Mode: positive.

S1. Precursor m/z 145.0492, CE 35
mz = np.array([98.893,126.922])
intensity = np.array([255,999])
Tentative composition C6H9O4+. A better scan would help confirm this. Some main peaks are unassigned, so the spectrum may be mixed. RT = 1403 s

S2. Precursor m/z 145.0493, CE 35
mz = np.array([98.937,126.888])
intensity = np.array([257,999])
Tentative composition C6H9O4+. A better scan would help confirm this. Some main peaks are unassigned, so the spectrum may be mixed. RT = 1424 s

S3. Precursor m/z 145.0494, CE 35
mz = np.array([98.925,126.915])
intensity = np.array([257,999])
Tentative composition C6H9O4+. Some main peaks are unassigned, so the spectrum may be mixed. RT = 1427 s

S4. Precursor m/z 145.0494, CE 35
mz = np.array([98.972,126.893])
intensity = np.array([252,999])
Tentative composition C6H9O4+. Some main peaks are unassigned, so the spectrum may be mixed. RT = 1431 s

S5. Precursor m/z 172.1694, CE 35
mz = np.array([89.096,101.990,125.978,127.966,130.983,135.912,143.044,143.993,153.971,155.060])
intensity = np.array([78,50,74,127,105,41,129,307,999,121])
Tentative composition C10H22NO+. Some main peaks are unassigned, so the spectrum may be mixed. RT = 1432 s

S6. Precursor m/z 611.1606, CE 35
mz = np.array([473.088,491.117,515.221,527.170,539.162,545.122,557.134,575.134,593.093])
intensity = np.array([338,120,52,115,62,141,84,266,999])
Tentative composition C27H31O16+. A better scan would help confirm this. Some main peaks are unassigned, so the spectrum may be mixed. RT = 2138 s

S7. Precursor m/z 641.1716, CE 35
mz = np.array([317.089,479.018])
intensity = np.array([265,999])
Tentative composition C28H33O17+. A better scan would help confirm this. Some main peaks are unassigned, so the spectrum may be mixed. RT = 2197 s

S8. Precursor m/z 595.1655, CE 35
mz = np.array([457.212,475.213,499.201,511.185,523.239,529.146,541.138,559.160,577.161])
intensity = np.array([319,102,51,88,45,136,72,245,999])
Tentative composition C27H31O15+. A better scan would help confirm this. RT = 2237 s

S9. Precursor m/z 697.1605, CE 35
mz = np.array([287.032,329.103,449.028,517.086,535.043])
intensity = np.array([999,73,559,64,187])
Formula candidates: C22H39N2O19P2+ 0.18. RT = 2285 s

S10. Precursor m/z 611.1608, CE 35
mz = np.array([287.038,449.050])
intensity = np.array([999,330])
Tentative composition C27H31O16+. A better scan would help confirm this. RT = 2519 s

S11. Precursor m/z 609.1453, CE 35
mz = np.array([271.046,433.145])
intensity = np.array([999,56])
Tentative composition C27H29O16+. A better scan would help confirm this. Estimated probability 0.89. RT = 2555 s

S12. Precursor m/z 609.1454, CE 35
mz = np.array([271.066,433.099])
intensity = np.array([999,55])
Tentative composition C27H29O16+. A better scan would help confirm this. Estimated probability 0.89. RT = 2559 s

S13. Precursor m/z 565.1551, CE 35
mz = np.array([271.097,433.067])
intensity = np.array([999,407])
Ion formula C26H29O14+; adduct and structure open. Estimated probability 0.90. RT = 2743 s

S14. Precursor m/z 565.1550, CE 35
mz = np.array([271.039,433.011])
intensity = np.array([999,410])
Tentative composition C26H29O14+. A better scan would help confirm this. Estimated probability 0.89. RT = 2746 s

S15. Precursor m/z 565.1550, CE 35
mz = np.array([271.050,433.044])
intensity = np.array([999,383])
Ion formula C26H29O14+; adduct and structure open. A better scan would help confirm this. Some main peaks are unassigned, so the spectrum may be mixed. RT = 2767 s

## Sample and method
Listed for the study as a whole: Petroselinum crispum, blank sample
Mass spectrometer: LTQ-FT (Thermo Fisher Scientific)
This injection: tissue: shoot; organism: Petroselinum crispum; treatment: greenhouse grown, 15N labeled; cultivar: Paramount
Study: LC-MS analysis of parsley
Accession: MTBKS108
